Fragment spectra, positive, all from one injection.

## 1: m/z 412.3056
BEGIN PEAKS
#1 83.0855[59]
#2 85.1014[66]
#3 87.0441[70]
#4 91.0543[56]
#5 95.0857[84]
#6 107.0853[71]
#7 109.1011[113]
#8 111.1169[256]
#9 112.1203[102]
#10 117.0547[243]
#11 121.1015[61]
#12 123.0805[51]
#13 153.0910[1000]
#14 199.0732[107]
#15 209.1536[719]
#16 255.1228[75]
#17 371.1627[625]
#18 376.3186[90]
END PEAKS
Tentative composition C23H42NO5+. tR 666 s.
Fragment ions: 83.0855 C6H11+; 85.1014 C6H13+; 87.0441 C4H7O2+; 91.0543 C7H7+; 95.0857 C7H11+; 107.0853 C8H11+; 109.1011 C8H13+; 111.1169 C8H15+; 117.0547 C5H9O3+; 121.1015 C9H13+; 123.0805 C8H11O+; 153.0910 C9H13O2+; 209.1536 C13H21O2+; 255.1228 C13H19O5+ (loss of C10H23N)

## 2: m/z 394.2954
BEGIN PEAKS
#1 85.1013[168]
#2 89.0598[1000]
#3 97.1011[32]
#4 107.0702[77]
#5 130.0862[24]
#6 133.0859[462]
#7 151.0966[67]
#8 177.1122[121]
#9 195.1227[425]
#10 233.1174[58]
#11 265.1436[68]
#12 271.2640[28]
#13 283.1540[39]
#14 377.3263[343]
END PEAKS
Tentative composition C23H40NO4+. tR 669 s.
Fragment ions: 85.1013 C6H13+; 107.0702 C4H11O3+; 151.0966 C6H15O4+; 265.1436 C15H21O4+ (loss of C8H19N)

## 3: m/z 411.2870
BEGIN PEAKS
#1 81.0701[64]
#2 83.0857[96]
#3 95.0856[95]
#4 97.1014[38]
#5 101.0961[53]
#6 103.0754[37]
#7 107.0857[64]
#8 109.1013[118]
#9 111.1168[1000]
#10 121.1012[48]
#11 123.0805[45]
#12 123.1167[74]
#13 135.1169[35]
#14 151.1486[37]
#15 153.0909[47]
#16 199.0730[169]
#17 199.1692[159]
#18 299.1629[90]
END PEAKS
Tentative formulas, best first: C20H44O6P+ 0.25. Low-mass fragments fit 123.1167 C9H15+, 111.1168 C8H15+, 109.1013 C8H13+, 107.0857 C8H11+, 101.0961 C6H13O+, 95.0856 C7H11+, 83.0857 C6H11+, 81.0701 C6H9+. tR 666 s.

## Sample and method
Source given for the study: environmental samples
Mass spectrometer: Q Exactive
This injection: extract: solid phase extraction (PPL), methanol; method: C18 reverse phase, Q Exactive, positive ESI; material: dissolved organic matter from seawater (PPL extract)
Project: Lab ETNP 2017 and 2018
